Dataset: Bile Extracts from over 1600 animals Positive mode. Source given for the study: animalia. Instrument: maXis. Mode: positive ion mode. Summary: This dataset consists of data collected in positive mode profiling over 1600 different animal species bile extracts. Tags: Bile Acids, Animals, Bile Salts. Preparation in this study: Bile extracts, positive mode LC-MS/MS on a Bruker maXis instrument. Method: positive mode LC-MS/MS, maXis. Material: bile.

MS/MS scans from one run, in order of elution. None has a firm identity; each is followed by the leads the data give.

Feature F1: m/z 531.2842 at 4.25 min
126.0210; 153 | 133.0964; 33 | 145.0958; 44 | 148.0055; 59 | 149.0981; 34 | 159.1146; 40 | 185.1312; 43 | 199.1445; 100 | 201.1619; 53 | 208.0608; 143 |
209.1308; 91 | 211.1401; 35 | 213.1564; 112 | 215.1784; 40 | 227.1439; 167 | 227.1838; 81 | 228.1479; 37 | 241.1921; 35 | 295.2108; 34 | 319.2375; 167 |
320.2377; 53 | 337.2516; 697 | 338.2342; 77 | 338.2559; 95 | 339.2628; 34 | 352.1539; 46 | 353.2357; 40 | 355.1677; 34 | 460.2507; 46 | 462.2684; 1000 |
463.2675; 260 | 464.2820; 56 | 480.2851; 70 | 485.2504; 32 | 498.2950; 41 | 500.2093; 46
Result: Best ion formula, uncertain: C26H44NO8S+. The selected precursor is its M+1 isotope peak.

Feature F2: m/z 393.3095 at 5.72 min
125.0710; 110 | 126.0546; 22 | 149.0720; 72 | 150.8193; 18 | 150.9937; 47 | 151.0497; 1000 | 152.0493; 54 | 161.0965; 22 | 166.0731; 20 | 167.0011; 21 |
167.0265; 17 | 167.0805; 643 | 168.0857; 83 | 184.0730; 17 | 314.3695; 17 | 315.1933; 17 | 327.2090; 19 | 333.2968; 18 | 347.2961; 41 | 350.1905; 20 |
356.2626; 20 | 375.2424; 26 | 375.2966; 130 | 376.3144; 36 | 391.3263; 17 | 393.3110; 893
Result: Best ion formula, uncertain: C26H42NaO+. This ion alone may not settle the call. Some main peaks are unassigned, so the spectrum may be mixed.

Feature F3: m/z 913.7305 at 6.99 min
139.1530; 51 | 149.1296; 99 | 161.1293; 54 | 162.9975; 66 | 163.1393; 59 | 177.1637; 59 C13H21+ | 189.1711; 54 | 190.1642; 55 | 191.1785; 1000 C14H23+ | 192.1376; 59 |
192.1819; 164 | 193.1210; 56 C12H17O2+ | 203.1757; 331 | 205.1632; 69 | 205.1977; 138 | 208.1683; 57 | 217.1933; 63 C16H25+ | 226.9432; 65 | 231.1775; 61 | 231.2040; 47 |
232.1954; 54 | 235.1549; 94 C11H23O5+ | 249.1821; 469 C16H25O2+ | 250.1903; 92 | 343.2646; 83 C23H35O2+ | 378.9389; 46 | 393.3565; 127 | 439.2887; 86 | 439.3531; 427 C30H47O2+ | 440.3690; 174 |
455.3270; 55 C33H43O+ | 457.3262; 56 C29H45O4+ | 458.3186; 57 | 478.2448; 59 | 501.3098; 54 C37H41O+ | 794.2438; 47
Result: Best ion formula, uncertain: C60H97O6+. This scan alone may not settle the call.
Possible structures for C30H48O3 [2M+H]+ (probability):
- Oleanolic acid, CC1(C)CCC2(C(=O)O)CCC3(C)C(=CCC4C5(C)CCC(O)C(C)(C)C5CCC43C)C2C1, p=0.30
- Ursolic acid, CC1CCC2(C(=O)O)CCC3(C)C(=CCC4C5(C)CCC(O)C(C)(C)C5CCC43C)C2C1C, p=0.21
- Katonic acid, CC1(C(=O)O)CCC2(C)CCC3(C)C(=CCC4C5(C)CCC(O)C(C)(C)C5CCC43C)C2C1, p=0.04
- something else, p=0.45

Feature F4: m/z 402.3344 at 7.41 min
109.1029; 51 | 120.0791; 266 C8H10N+ | 121.0631; 1000 C8H9O+ | 122.0607; 81 C7H8NO+ | 135.1142; 84 | 137.0848; 49 | 138.0943; 81 | 184.0764; 51 | 265.2251; 53 | 311.2937; 65 C20H39O2+ (loss of C6H5N) |
324.1340; 49 | 357.3244; 54
Result: A weak lead: FA 18:1 amide of tyramine, C26H43NO2, [M+H]+.

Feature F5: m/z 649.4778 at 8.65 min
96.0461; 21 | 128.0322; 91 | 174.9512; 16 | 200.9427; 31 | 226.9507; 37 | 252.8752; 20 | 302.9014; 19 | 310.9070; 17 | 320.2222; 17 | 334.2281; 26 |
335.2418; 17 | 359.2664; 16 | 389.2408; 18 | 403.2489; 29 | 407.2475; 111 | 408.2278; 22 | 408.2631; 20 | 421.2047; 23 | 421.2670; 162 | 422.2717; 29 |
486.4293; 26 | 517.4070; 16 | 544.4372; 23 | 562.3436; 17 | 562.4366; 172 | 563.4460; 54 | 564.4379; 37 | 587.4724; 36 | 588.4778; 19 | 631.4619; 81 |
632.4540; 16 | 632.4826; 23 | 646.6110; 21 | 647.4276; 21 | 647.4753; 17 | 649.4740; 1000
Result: Best ion formula, uncertain: C37H68NaO7+. The selected precursor is its M+2 isotope peak.

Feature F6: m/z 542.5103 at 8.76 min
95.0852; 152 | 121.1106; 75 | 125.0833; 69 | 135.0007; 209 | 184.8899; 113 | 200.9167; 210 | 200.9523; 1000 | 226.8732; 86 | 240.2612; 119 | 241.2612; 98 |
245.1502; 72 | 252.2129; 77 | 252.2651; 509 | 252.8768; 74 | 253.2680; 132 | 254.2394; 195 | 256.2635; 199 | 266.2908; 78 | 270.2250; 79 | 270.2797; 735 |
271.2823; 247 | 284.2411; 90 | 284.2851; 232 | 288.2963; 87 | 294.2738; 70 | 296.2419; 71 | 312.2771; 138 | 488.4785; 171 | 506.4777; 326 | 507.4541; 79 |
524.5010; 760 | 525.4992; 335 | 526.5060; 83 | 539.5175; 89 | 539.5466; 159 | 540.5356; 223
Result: Best ion formula, uncertain: C33H68NO4+. Some main peaks are unassigned, so the spectrum may be mixed.

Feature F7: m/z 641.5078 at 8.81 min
106.0471; 188 | 123.1175; 75 C9H15+ | 134.9978; 66 | 137.1329; 76 C10H17+ | 145.0617; 686 C5H9N2O3+ | 146.0634; 105 | 150.1302; 76 | 155.1416; 65 C10H19O+ | 163.0740; 92 C10H11O2+ | 163.1419; 71 |
171.0406; 73 C6H7N2O4+ | 200.9500; 355 | 210.1859; 82 C13H24NO+ | 219.2122; 280 C16H27+ | 226.9454; 114 | 237.2196; 1000 C16H29O+ | 238.1880; 83 | 238.2154; 127 C15H28NO+ | 239.2143; 92 | 266.1906; 93 C19H24N+ |
266.2448; 497 | 267.2466; 103 | 283.2510; 101 | 284.2587; 65 C17H34NO2+ | 294.2387; 528 | 308.2627; 66 | 312.2454; 249 | 326.2691; 117 C19H36NO3+ | 381.2657; 195 C22H37O5+ | 381.2778; 202 C21H37N2O4+ |
382.2690; 76 | 382.3010; 83 | 399.2860; 225 C21H39N2O5+ | 400.2817; 114 | 638.6136; 65 | 639.4562; 82
Result: Likely formula C36H68N2O7 ([M+H]+, ion C36H69N2O7+). Likely class: Carboxylic acids and derivatives.
Possible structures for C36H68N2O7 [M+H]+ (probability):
- CC(C)CCCCCCCCCCCC(=O)OC(CCCCCCCCCCC(C)C)CC(=O)NCC(=O)NC(CO)C(=O)O, p=0.09
- Topostin D (D640), CCCCCCCCCCCCCC(CC(=O)NCC(=O)NC(CO)C(=O)O)OC(=O)CCCCCCCCCCCC(C)C, p=0.09
- NAGlySer 15:0/16:0, CCCCCCCCCCCCCCC(=O)OC(CCCCCCCC)CCCCCCC(=O)NCC(=O)NC(CO)C(=O)O, p=0.05
- something else, p=0.77

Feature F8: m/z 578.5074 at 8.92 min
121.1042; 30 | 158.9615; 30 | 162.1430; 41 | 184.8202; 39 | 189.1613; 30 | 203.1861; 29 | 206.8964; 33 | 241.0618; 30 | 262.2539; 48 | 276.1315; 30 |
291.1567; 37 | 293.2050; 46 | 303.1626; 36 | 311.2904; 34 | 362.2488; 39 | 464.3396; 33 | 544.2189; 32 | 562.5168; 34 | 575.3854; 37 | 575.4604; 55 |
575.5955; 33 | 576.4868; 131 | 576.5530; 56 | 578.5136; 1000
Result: The ion is C34H69NNaO4+. This ion alone may not settle the call.

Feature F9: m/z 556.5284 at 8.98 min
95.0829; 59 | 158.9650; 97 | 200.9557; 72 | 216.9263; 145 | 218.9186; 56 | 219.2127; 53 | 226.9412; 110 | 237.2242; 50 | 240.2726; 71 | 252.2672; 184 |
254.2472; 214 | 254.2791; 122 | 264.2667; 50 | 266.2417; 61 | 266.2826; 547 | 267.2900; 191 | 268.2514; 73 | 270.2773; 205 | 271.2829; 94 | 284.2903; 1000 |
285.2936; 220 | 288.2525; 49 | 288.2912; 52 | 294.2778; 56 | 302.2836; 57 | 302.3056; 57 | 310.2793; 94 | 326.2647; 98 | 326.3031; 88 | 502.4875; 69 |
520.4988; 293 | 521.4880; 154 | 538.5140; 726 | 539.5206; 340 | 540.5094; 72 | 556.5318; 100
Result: The ion is C34H70NO4+.

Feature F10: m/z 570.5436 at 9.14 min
123.1168; 57 C9H15+ | 135.1117; 57 | 158.9651; 132 | 200.9431; 106 | 219.2062; 81 | 226.9575; 62 | 251.2182; 64 | 254.2623; 121 | 266.2822; 675 C18H36N+ | 267.2852; 84 |
268.2677; 136 | 269.2625; 99 | 280.2574; 105 | 280.2940; 235 | 284.2914; 1000 | 285.3014; 135 | 286.2696; 60 | 298.2493; 56 | 298.3145; 237 | 302.2913; 72 |
303.3134; 64 | 308.2674; 61 | 308.2986; 69 | 311.2898; 57 | 326.2854; 117 | 534.4807; 148 | 534.5229; 323 C35H68NO2+ (loss of 2 H2O) | 535.5064; 184 C35H67O3+ (loss of H2O + NH3) | 552.4413; 67 | 552.5317; 681 C35H70NO3+ (loss of H2O) |
553.5171; 258 C35H69O4+ (loss of NH3) | 553.5435; 291 | 554.4879; 79 | 554.5469; 76 | 567.5605; 67 | 568.5641; 111
Result: The ion is C35H72NO4+. Likely class: Sphingolipids.

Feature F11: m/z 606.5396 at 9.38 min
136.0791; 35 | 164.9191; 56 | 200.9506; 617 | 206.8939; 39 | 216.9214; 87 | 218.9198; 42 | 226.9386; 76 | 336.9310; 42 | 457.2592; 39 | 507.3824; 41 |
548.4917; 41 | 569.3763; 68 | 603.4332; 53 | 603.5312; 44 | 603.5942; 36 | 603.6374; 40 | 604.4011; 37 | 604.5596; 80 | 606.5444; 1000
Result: The ion is C36H73NNaO4+. This ion alone may not settle the call.

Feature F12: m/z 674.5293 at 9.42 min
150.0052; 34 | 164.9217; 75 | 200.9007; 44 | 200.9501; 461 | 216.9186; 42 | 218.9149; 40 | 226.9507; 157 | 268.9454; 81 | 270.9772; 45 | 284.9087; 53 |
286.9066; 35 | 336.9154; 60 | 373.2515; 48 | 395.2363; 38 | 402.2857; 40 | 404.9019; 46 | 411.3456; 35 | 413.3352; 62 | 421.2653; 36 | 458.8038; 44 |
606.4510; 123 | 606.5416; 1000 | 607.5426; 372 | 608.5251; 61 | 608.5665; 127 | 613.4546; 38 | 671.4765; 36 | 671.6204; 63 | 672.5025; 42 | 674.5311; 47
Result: Best ion formula, uncertain: C39H73NNaO6+. This ion alone may not settle the call. Some main peaks are unassigned, so the spectrum may be mixed.

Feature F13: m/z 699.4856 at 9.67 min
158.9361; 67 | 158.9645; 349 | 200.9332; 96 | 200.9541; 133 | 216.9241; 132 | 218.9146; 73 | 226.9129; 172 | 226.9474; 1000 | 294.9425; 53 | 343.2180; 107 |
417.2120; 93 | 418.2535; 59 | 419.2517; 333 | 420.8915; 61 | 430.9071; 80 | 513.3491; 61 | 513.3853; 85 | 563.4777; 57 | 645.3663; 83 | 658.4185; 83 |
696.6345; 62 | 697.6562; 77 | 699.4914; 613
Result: Best ion formula, uncertain: C36H72KN2O8+. This ion alone may not settle the call.
